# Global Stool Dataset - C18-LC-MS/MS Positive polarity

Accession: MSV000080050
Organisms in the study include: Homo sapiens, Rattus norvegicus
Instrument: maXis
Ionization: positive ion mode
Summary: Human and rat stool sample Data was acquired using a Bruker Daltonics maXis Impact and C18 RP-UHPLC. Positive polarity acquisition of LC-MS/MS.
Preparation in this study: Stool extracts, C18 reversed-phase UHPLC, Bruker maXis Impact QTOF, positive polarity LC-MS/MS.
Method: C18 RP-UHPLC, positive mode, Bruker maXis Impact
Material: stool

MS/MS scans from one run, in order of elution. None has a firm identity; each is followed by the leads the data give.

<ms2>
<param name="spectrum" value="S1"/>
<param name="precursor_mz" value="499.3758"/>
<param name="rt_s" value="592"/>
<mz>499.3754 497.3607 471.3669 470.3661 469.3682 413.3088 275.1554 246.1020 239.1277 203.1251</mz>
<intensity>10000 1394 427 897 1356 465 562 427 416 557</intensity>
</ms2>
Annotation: Formula: undetermined. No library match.

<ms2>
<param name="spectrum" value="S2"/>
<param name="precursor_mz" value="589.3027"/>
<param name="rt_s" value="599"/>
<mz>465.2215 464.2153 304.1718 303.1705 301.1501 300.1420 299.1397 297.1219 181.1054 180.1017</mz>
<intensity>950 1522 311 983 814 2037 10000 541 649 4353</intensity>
<assignment>"" "C26H30N3O5+" "" "C17H23N2O3+" "C12H21N4O5+" "" "C17H19N2O3+" "C17H17N2O3+" "" "C10H14NO2+"</assignment>
</ms2>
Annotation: Tentatively C=CC1=C(C)C(Cc2[nH]c(Cc3[nH]c(C=C4NC(=O)C(C)=C4CC)c(C)c3CCC(=O)O)c(CCC(=O)O)c2C)NC1=O or a related isomer (C33H40N4O6, [M+H]+). Estimated probability 0.51.

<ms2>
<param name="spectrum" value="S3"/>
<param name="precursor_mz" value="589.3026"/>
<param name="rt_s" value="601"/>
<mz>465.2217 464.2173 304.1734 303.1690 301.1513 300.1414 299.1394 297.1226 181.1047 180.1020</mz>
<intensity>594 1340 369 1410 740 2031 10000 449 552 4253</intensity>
<assignment>"" "C26H30N3O5+" "" "C17H23N2O3+" "" "" "C17H19N2O3+" "C17H17N2O3+" "" "C10H14NO2+"</assignment>
</ms2>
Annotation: Tentatively C=CC1=C(C)C(Cc2[nH]c(Cc3[nH]c(C=C4NC(=O)C(C)=C4CC)c(C)c3CCC(=O)O)c(CCC(=O)O)c2C)NC1=O or a related isomer (C33H40N4O6, [M+H]+). Estimated probability 0.51.

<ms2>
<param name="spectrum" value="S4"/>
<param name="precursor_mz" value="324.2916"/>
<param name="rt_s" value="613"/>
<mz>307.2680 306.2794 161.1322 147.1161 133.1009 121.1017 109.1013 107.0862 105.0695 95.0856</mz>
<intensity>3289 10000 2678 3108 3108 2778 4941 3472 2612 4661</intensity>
<assignment>"" "C20H36NO+ (H2O lost)" "C12H17+" "C11H15+" "C10H13+" "C9H13+" "C8H13+" "C8H11+" "C8H9+" "C7H11+"</assignment>
</ms2>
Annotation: Likely formula C20H37NO2 ([M+H]+, ion C20H38NO2+). Estimated probability 0.94.

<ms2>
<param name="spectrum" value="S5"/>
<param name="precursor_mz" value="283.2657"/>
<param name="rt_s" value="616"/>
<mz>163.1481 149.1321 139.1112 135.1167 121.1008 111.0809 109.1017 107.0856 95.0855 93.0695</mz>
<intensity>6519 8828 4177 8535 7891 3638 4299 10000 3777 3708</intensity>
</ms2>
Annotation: Formula: undetermined. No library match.

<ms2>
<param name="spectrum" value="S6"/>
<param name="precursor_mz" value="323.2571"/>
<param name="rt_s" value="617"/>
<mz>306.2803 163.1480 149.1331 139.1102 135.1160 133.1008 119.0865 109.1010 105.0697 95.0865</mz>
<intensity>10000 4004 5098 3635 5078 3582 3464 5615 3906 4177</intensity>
<assignment>"" "C12H19+" "C11H17+" "" "C10H15+" "C10H13+" "" "C8H13+" "C8H9+" ""</assignment>
</ms2>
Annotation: Ion formula C20H35O3+; adduct and structure open. Estimated probability 0.94.

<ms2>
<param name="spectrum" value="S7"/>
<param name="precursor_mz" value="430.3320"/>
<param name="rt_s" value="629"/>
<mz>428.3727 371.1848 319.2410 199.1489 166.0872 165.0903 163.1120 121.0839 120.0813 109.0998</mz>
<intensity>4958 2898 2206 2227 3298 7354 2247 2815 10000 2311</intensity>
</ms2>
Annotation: Ion formula probably C27H44NO3+.

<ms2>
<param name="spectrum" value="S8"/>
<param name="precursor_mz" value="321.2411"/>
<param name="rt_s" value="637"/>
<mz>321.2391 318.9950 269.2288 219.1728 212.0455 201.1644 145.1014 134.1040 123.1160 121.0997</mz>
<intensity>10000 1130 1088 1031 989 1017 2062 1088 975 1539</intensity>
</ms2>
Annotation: Ion formula C18H34NaO3+; adduct and structure open. This ion alone may not settle the call.

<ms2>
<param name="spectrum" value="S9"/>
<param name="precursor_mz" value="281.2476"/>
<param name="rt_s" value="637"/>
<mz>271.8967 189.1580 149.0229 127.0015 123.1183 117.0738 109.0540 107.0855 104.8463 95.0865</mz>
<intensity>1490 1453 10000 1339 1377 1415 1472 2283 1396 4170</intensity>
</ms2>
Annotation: Ion formula probably C18H33O2+. Much of the strong signal is not assigned to this ion.

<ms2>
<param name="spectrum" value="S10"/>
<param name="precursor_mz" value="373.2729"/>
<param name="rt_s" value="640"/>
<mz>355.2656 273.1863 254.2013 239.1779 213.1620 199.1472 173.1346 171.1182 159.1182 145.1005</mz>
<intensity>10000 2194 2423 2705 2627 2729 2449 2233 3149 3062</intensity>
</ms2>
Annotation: Ion formula C24H37O3+; adduct and structure open. A better scan would help confirm this.

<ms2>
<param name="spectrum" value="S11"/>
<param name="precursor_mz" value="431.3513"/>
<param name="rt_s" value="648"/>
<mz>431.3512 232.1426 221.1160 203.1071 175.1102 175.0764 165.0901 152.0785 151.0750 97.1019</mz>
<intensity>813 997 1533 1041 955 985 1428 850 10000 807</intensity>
<assignment>"precursor" "" "C13H17O3+" "C13H15O2+" "C12H15O+" "" "C10H13O2+" "" "C9H11O2+" "C7H13+"</assignment>
</ms2>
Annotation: Ion formula probably C28H47O3+. Estimated probability 0.80.

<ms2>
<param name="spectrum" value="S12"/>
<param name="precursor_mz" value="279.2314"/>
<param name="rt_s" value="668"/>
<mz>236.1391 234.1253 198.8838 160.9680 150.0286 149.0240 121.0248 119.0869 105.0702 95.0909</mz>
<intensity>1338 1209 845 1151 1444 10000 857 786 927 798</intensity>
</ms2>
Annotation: Ion formula probably C18H31O2+. Much of the strong signal is not assigned to this ion.

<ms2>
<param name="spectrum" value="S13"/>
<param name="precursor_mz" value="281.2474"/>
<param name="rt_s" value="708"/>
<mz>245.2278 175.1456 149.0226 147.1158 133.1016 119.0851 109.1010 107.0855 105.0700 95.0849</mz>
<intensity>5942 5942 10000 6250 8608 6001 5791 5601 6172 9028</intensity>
<assignment>"" "" "" "C11H15+" "C10H13+" "C9H11+" "C8H13+" "C8H11+" "C8H9+" "C7H11+"</assignment>
</ms2>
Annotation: Ion formula C18H33O2+; adduct and structure open. Estimated probability 1.00.

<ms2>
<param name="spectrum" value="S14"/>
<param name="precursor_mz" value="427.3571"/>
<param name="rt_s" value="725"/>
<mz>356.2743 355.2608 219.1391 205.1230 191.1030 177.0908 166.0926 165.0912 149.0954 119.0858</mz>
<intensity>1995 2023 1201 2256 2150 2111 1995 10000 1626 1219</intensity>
<assignment>"" "C24H35O2+ (C5H12 lost)" "" "C13H17O2+" "" "C11H13O2+" "" "C10H13O2+" "C10H13O+" "C9H11+"</assignment>
</ms2>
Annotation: Ion formula probably C29H47O2+. A better scan would help confirm this. Estimated probability 0.78.
Possible structures for C29H46O2 [M+H]+ (probability): Cc1c(C)c2c(c(C)c1O)CCC(C)(CCCC(C)CC=CC(C)C=CCC(C)C)O2 (0.05); CC(C)=CCCC(C)=CCCC(C)CCCC1(C)CCc2c(C)c(O)c(C)c(C)c2O1 (0.05); not listed (0.90)

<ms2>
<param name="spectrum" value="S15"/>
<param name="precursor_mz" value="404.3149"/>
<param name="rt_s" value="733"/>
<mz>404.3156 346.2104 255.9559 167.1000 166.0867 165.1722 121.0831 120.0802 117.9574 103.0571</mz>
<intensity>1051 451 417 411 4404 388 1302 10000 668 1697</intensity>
<assignment>"precursor" "" "" "" "C9H12NO2+" "" "" "C8H10N+" "" ""</assignment>
</ms2>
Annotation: [M+H]+ of C25H41NO3; probably Phe-C16:0, CCCCCCCCCCCCCCCC(=O)NC(Cc1ccccc1)C(=O)O or a near isomer. Class: Carboxylic acids and derivatives. A better scan would help confirm this. Estimated probability 0.71.
Possible structures for C25H41NO3 [M+H]+ (probability): Phe-C16:0, CCCCCCCCCCCCCCCC(=O)NC(Cc1ccccc1)C(=O)O (0.42); not listed (0.58)
